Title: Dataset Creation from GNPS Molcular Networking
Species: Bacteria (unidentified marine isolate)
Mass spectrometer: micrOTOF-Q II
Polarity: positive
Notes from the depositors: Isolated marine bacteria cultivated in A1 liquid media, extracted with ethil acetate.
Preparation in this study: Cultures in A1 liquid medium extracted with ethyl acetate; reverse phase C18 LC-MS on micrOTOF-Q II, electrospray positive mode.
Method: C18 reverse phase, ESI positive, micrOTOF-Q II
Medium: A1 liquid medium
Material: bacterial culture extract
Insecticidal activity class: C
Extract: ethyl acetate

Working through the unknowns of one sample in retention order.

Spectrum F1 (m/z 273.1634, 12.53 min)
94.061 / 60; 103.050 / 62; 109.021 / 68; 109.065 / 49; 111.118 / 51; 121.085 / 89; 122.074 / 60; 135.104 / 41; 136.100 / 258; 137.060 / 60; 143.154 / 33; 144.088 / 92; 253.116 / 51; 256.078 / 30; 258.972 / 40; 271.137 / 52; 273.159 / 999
Small ions: 143.154 C8H19N2+, 121.085 C5H13O3+, 111.118 C8H15+.

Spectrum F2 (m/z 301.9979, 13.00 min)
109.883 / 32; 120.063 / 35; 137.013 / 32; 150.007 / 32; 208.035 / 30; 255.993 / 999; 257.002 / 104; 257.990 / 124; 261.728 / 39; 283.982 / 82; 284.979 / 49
Ion formula probably C12H10Cl2NO4+. Confidence 0.51.
Ranked candidates for C12H9Cl2NO4 [M+H]+: 4,6-dichloro-5,8-dimethoxyquinoline-2-carboxylic acid, COc1cc(Cl)c(OC)c2c(Cl)cc(C(=O)O)nc12 15%; something else 85%
Annotated peaks: m/z 255.993 C11H8Cl2NO2+ loss of CH2O2

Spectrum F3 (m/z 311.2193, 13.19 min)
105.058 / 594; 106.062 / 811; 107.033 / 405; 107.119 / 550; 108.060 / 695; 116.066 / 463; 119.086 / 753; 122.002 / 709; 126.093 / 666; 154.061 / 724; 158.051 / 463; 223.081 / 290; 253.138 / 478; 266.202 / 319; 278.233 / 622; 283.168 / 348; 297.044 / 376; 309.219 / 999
Ion formula probably C18H31O4+. A better scan would help confirm this. Much of the strong signal is not assigned to this ion.

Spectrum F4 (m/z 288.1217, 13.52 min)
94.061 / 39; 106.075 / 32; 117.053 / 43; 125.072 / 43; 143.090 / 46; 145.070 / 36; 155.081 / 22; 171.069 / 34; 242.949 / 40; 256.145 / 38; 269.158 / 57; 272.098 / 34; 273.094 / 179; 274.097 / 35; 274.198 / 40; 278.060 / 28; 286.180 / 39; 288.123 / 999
Ion formula probably C16H18NO4+. A better scan would help confirm this.

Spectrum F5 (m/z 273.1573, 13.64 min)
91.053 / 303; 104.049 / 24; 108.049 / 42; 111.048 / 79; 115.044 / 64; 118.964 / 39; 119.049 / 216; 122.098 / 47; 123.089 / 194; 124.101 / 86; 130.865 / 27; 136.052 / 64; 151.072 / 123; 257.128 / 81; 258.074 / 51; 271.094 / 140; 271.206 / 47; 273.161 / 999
Ion formula probably C16H21N2O2+. A better scan would help confirm this.

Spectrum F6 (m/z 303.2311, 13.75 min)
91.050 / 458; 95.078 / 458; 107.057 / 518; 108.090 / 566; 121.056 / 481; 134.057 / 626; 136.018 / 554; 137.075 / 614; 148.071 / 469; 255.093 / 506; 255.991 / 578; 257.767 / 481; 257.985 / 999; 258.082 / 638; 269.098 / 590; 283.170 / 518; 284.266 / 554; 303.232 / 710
Ion formula probably C20H31O2+. This ion alone may not settle the call. Much of the strong signal is not assigned to this ion.

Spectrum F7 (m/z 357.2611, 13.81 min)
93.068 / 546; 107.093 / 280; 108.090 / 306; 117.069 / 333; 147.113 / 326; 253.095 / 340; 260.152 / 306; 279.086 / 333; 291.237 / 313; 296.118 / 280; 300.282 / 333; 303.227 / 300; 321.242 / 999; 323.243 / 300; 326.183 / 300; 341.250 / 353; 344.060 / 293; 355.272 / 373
Ion formula probably C20H37O5+. This ion alone may not settle the call. Much of the strong signal is not assigned to this ion.

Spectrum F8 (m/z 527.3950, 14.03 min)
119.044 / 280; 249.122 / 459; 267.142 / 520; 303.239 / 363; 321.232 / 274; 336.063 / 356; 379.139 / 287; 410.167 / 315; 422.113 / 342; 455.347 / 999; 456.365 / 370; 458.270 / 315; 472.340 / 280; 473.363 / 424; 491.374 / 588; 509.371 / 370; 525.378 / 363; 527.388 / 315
Ion formula probably C30H55O7+. This ion alone may not settle the call. Much of the strong signal is not assigned to this ion.

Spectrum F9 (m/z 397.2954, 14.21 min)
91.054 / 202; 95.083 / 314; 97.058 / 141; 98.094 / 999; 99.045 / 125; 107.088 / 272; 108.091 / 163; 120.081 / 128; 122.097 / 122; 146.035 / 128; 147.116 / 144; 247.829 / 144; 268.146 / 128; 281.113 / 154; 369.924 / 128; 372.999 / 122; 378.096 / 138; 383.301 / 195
Small ions: 122.097 C8H12N+, 98.094 C6H12N+.

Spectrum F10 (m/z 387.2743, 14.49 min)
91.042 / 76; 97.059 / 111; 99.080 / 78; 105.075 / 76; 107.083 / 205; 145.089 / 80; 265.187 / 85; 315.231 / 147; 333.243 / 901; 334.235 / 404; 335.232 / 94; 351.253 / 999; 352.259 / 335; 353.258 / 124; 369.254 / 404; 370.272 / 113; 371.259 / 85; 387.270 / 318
Ion formula probably C21H39O6+. Confidence 0.59.
Annotated peaks: m/z 99.080 C6H11O+; m/z 107.083 C8H11+; m/z 315.231 C21H31O2+ loss of H8O4; m/z 333.243 C21H33O3+ loss of 3 H2O; m/z 351.253 C21H35O4+ loss of 2 H2O; m/z 387.270 C21H39O6+ (precursor)

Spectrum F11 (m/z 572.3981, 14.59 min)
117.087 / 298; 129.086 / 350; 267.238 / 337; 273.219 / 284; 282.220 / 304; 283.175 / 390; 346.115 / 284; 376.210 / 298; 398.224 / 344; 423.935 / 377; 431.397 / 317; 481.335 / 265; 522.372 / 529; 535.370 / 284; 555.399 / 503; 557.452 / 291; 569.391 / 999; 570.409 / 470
Mass differences fit C3H9NO2 to 481.335.

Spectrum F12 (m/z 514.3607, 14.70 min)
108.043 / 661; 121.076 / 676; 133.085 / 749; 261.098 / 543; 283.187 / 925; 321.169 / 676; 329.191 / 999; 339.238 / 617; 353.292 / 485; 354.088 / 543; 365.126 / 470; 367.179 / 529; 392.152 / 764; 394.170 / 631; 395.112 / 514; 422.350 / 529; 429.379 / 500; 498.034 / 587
Not annotated.

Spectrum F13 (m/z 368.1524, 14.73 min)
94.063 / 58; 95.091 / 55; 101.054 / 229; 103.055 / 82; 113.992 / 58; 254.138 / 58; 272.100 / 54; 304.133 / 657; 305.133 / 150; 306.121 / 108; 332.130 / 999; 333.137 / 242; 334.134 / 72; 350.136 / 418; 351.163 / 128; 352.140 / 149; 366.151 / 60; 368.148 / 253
Mass differences fit 2 H2O to 332.130, CH2O2 + H2O to 304.133.

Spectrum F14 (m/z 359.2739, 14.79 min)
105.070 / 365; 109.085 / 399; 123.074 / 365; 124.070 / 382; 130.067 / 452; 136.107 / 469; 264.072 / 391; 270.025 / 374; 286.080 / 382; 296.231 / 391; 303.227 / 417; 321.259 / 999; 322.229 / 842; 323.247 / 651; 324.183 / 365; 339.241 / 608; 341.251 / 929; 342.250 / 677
No confident match or formula.

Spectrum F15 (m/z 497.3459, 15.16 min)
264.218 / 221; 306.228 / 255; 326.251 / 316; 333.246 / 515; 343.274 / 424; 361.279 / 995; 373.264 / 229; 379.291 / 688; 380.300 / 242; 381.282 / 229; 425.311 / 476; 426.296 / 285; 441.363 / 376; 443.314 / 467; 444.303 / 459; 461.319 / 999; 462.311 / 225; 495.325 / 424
Mass differences fit 2 H2O to 461.319, 3 H2O to 443.314.

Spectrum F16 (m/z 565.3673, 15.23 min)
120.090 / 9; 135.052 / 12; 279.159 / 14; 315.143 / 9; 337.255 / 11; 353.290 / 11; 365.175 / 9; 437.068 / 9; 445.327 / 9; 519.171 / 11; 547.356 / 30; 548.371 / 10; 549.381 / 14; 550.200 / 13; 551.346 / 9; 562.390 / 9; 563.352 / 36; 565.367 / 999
Mass differences fit H2O to 547.356. Candidate ion formulas, none certain: C27H53N2O10+, score 0.10.

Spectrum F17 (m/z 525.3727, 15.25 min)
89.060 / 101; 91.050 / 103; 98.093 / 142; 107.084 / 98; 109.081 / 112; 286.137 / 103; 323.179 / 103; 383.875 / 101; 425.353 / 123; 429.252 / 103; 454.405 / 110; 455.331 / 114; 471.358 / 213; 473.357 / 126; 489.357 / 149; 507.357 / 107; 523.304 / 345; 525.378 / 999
Mass differences fit H2O to 507.357. Small ions: 89.060 C4H9O2+.

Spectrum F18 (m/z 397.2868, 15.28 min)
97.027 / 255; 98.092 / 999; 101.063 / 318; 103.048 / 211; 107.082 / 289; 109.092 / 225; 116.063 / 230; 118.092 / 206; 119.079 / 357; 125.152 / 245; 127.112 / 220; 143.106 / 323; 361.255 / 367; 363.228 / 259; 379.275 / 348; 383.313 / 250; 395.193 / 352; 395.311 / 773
Mass differences fit H2O to 379.275. Small ions: 103.048 C3H7N2O2+.

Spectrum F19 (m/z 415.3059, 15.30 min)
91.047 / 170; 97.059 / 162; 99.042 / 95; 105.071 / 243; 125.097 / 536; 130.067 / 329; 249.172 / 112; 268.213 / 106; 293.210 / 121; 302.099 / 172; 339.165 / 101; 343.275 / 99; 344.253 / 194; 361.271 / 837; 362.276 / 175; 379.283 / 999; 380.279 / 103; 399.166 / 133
Ion formula probably C23H43O6+.

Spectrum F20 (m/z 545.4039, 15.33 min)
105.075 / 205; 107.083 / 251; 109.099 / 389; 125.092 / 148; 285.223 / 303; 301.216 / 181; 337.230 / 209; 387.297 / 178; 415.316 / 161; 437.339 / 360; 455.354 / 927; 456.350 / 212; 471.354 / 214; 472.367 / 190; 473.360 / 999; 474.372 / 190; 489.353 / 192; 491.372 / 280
Ion formula probably C30H57O8+. Confidence 0.59.
Ranked candidates for C30H56O8 [M+H]+: Cryptocaryol C, CCCCCCCCCCCCCCCC(O)CC(O)CC(O)CC(O)CC(O)CC1OC(=O)C=CC1O 38%; something else 62%
Annotated peaks: m/z 107.083 C8H11+; m/z 109.099 C8H13+; m/z 285.223 C20H29O+; m/z 415.316 C27H43O3+; m/z 455.354 C30H47O3+ loss of H10O5; m/z 473.360 C30H49O4+ loss of H8O4; m/z 491.372 C30H51O5+ loss of 3 H2O

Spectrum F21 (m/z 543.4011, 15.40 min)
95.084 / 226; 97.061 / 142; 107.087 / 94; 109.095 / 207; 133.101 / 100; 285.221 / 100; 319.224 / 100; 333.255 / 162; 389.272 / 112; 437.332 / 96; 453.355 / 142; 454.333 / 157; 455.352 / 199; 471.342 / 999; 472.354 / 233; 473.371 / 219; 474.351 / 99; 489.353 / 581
Small ions: 107.087 C8H11+.

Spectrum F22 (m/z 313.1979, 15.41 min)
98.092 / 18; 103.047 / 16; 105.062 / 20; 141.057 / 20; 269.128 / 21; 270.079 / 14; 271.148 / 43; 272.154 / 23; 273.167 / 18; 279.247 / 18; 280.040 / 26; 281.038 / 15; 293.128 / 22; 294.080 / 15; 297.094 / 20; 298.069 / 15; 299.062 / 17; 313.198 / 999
Mass differences fit C3H6 to 271.148.

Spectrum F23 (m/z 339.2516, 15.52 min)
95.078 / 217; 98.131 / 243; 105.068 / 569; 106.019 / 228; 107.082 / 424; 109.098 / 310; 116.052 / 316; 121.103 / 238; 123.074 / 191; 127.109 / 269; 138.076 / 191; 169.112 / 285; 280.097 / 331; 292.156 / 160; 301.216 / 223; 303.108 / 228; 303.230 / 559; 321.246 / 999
Ion formula probably C20H35O4+. Much of the strong signal is not assigned to this ion.

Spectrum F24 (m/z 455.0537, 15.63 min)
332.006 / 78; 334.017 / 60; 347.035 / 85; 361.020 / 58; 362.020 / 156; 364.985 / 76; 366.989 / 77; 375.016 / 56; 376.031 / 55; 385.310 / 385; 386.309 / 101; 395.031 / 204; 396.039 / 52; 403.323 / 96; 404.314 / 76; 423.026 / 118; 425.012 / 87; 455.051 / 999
Mass differences fit CH4O to 423.026, C2H4O2 to 395.031.

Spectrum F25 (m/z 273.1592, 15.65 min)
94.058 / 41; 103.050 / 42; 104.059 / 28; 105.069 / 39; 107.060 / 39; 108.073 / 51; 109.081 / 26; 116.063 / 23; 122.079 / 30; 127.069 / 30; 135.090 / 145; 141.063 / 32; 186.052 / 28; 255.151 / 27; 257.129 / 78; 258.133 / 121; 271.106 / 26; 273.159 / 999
Candidate ion formulas, none certain: C16H21N2O2+, score 0.78. The first would be C16H20N2O2 as [M+H]+. If C16H21N2O2+: assigned ions: 257.129 C15H17N2O2+, 186.052 C11H8NO2+, 141.063 C6H9N2O2+, 135.090 C8H11N2+, 107.060 C6H7N2+, 105.069 C8H9+, 103.050 C3H7N2O2+.
